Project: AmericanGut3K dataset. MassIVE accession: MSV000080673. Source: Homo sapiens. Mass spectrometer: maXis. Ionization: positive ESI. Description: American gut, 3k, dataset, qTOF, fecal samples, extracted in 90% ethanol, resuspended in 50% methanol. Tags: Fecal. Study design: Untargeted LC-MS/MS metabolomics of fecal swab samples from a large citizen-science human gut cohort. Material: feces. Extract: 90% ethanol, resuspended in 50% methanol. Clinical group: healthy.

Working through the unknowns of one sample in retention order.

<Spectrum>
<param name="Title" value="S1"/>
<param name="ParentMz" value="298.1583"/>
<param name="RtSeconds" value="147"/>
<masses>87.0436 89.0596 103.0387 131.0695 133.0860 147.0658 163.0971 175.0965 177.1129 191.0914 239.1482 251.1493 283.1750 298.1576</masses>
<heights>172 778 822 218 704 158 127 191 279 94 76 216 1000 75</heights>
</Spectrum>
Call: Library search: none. Formula: undetermined. By mass alone: 89.0596 C4H9O2+, 87.0436 C4H7O2+. Commonly read as 89.0596 (polyethylene glycol unit), though other structures fit.

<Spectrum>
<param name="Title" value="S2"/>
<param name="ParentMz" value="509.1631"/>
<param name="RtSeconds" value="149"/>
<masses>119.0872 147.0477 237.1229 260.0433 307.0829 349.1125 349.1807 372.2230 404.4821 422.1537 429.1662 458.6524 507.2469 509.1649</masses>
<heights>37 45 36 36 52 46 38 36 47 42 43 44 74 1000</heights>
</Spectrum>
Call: Tentative composition C22H30NaO12+. This scan alone may not settle the call.

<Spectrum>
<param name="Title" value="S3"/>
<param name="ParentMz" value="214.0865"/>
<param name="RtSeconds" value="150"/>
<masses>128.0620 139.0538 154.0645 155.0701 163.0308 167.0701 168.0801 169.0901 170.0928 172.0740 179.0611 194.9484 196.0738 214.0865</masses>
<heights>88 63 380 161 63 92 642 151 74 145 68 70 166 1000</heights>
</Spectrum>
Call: Ion formula C13H12NO2+; adduct and structure open. This scan alone may not settle the call.
Peak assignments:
214.0865 C13H12NO2+ precursor
168.0801 C12H10N+ (CH2O2 lost)
154.0645 C11H8N+ (C2H4O2 lost)
139.0538 C11H7+ (C2H5NO2 lost)
128.0620 C10H8+•

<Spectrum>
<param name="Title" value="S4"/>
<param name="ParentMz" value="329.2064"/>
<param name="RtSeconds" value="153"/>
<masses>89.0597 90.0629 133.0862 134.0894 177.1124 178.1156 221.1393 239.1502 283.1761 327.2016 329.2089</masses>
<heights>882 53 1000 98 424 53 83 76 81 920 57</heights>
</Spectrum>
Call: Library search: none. Formula: undetermined. By mass alone: 89.0597 C4H9O2+. Commonly read as 89.0597 (polyethylene glycol unit), though other structures fit.

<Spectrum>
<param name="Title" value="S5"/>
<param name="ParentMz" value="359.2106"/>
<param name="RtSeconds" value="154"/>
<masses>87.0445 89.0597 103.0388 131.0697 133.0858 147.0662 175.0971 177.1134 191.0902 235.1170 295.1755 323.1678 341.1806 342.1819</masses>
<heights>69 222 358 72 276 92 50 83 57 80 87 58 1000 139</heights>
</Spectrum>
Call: Reads as magnesium adduct ion (MgC17H35O4S+).

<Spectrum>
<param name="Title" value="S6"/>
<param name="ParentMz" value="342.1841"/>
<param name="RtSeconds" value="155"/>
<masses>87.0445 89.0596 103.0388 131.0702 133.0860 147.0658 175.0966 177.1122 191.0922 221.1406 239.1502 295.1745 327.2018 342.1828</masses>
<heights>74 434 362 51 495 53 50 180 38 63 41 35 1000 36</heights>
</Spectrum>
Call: Reads as magnesium adduct ion (MgC18H28N3S+).

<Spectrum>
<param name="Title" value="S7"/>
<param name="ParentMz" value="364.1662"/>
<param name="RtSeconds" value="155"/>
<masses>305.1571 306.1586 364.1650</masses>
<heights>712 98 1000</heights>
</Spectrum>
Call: Tentative composition C21H22N3O3+. This scan alone may not settle the call.

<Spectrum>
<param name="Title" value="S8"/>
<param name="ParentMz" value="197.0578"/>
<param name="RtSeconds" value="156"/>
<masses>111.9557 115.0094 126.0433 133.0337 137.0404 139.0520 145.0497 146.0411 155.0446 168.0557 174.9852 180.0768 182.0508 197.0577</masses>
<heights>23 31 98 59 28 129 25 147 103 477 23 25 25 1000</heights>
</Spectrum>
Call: Tentative composition C11H10NaO2+. This ion alone may not settle the call.
Peak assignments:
197.0577 C11H10NaO2+ precursor
168.0557 C10H9NaO+•

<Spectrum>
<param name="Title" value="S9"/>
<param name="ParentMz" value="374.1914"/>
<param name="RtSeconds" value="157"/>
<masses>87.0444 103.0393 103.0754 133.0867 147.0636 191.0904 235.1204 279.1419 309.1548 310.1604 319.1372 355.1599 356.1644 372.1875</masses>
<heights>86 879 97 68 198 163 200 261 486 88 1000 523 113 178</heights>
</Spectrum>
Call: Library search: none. Formula: undetermined. By mass alone: 103.0754 C5H11O2+, 103.0393 C4H7O3+, 87.0444 C4H7O2+.

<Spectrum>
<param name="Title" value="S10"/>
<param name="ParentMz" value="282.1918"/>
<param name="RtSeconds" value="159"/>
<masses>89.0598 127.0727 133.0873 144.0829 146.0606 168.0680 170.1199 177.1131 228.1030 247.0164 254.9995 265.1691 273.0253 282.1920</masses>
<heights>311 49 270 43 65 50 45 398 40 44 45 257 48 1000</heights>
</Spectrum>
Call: Tentative composition C12H28NO6+. This scan alone may not settle the call.

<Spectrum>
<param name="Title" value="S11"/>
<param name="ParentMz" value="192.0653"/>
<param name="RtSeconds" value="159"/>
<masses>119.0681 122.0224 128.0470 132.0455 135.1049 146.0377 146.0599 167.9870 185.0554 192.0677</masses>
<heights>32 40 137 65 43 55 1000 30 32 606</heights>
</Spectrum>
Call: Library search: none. Formula candidates: C10H10NO3+ (score 0.94, explains 44%). If right, neutral C10H9NO3, [M+H]+. Assuming C10H10NO3+: main product ions: 146.0599 C9H8NO+, 132.0455 C8H6NO+. Neutral losses: CH2O2 to 146.0599.

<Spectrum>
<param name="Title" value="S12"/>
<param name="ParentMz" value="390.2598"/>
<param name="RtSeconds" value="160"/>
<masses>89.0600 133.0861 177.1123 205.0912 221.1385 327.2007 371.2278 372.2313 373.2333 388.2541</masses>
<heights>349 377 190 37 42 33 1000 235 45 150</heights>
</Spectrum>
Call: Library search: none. Formula: undetermined. By mass alone: 89.0600 C4H9O2+. Commonly read as 89.0600 (polyethylene glycol unit), though other structures fit.

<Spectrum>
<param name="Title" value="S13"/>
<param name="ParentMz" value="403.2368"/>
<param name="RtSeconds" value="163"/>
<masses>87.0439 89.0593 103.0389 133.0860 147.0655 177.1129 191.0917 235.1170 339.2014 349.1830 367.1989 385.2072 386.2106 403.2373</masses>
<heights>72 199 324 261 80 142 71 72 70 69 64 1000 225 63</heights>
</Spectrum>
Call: Reads as magnesium adduct ion (MgC14H36N4O6Na+).

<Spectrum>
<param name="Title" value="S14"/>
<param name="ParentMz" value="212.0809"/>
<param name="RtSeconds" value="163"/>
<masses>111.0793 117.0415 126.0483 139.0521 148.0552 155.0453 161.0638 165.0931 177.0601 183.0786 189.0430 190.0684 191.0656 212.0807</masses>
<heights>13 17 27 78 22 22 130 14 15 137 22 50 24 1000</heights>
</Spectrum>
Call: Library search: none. Formula: undetermined. By mass alone: 155.0453 C6H7N2O3+.

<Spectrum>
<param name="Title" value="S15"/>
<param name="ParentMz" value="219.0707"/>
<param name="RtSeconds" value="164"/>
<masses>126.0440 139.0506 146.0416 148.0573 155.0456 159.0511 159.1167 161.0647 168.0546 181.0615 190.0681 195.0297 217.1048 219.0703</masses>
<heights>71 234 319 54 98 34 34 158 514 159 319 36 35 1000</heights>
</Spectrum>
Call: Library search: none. Formula: undetermined.

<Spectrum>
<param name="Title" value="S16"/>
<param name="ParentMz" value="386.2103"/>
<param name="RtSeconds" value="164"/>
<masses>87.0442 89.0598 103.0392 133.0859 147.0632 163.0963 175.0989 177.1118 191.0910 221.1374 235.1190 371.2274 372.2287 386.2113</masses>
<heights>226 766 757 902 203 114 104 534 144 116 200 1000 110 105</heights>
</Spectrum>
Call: Reads as magnesium adduct ion (MgC13H34N2O9+).

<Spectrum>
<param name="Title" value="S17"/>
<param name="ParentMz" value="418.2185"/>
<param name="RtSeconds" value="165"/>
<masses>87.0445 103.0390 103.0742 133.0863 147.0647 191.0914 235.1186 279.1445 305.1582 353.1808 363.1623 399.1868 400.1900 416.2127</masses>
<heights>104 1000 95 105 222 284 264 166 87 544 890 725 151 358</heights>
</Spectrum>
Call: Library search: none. Formula: undetermined. By mass alone: 103.0390 C4H7O3+, 87.0445 C4H7O2+.

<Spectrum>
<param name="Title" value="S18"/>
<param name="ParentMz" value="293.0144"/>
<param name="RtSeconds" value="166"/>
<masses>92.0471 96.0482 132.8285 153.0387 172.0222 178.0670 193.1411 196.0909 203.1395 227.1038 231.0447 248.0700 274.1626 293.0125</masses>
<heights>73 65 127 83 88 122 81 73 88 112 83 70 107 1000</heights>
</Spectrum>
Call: Tentative composition C9H10N4NaO2S2+. This ion alone may not settle the call.

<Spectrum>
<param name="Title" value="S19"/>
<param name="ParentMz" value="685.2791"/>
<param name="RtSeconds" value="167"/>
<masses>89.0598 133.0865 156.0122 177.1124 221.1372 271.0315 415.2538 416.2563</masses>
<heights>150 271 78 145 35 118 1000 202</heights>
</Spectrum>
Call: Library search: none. Formula: undetermined. By mass alone: 89.0598 C4H9O2+.

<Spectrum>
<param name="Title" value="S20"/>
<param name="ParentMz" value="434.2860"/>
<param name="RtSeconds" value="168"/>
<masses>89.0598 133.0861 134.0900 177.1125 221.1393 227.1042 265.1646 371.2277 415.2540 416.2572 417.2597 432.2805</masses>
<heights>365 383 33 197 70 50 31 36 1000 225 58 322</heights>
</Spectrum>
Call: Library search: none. Formula: undetermined. By mass alone: 89.0598 C4H9O2+. Commonly read as 89.0598 (polyethylene glycol unit), though other structures fit.

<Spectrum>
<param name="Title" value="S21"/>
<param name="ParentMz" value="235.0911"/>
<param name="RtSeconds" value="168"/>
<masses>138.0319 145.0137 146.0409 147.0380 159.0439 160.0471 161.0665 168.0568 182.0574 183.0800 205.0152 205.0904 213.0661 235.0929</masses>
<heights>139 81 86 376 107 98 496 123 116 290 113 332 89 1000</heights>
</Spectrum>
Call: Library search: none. Formula: undetermined. By mass alone: 145.0137 C5H5O5+.

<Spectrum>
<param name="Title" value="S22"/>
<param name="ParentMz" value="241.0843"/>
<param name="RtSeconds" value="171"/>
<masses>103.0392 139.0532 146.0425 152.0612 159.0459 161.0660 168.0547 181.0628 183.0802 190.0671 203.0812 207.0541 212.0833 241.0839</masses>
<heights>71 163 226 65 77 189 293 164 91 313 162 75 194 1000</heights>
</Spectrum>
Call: Tentative composition C13H14NaO3+. This ion alone may not settle the call.

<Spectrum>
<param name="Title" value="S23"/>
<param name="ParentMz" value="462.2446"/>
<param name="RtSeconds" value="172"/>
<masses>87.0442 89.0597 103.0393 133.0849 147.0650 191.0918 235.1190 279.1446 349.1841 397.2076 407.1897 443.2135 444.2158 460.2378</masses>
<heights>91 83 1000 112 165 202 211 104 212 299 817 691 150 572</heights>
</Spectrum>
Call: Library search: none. Formula: undetermined. By mass alone: 103.0393 C4H7O3+, 89.0597 C4H9O2+, 87.0442 C4H7O2+.

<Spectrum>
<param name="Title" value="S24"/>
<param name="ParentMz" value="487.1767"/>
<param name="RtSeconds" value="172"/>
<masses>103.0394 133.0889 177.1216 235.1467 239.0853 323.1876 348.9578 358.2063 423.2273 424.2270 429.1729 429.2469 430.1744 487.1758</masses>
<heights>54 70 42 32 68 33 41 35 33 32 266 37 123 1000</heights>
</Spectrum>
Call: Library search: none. Formula: undetermined. By mass alone: 103.0394 C4H7O3+.

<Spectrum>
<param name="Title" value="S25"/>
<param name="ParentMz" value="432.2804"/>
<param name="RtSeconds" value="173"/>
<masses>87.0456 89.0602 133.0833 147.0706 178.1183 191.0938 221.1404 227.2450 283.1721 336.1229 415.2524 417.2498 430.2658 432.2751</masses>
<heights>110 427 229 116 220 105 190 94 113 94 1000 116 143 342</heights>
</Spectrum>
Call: [M+NH4]+ of C18H38O10, probably Nonaethylene glycol, OCCOCCOCCOCCOCCOCCOCCOCCOCCO. Likely class: Organooxygen compounds. This scan alone may not settle the call.
Chance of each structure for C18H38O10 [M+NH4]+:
Nonaethylene glycol, OCCOCCOCCOCCOCCOCCOCCOCCOCCO, p=0.81
not listed, p=0.19
Peak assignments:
415.2524 C18H39O10+ (NH3 lost)
221.1404 C13H19NO2+•
191.0938 C11H13NO2+•
89.0602 C4H9O2+

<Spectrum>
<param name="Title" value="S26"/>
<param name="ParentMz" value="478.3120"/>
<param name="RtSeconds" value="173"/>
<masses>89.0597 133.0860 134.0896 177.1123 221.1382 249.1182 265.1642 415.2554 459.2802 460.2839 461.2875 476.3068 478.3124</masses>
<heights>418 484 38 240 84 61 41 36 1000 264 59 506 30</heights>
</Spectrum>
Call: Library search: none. Formula: undetermined. By mass alone: 89.0597 C4H9O2+. Commonly read as 89.0597 (polyethylene glycol unit), though other structures fit.

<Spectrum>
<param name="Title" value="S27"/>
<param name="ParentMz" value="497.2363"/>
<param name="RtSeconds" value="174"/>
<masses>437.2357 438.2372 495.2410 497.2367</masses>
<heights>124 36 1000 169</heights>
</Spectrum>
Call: Tentative composition C20H42KO11+. This ion alone may not settle the call. Some main peaks are unassigned, so the spectrum may be mixed.

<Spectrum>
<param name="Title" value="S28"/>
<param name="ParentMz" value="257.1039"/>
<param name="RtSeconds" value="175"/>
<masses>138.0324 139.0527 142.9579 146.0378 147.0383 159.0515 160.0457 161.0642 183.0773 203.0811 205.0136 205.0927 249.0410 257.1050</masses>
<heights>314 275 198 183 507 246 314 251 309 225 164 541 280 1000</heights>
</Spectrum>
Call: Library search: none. Formula: undetermined.

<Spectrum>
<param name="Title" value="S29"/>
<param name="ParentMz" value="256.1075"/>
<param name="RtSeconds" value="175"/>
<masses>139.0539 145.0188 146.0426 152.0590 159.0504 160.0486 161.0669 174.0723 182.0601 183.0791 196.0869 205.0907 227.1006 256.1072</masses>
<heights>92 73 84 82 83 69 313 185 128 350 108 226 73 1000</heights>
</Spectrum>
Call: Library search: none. Formula: undetermined. Neutral losses: C2H4O2 to 196.0869.
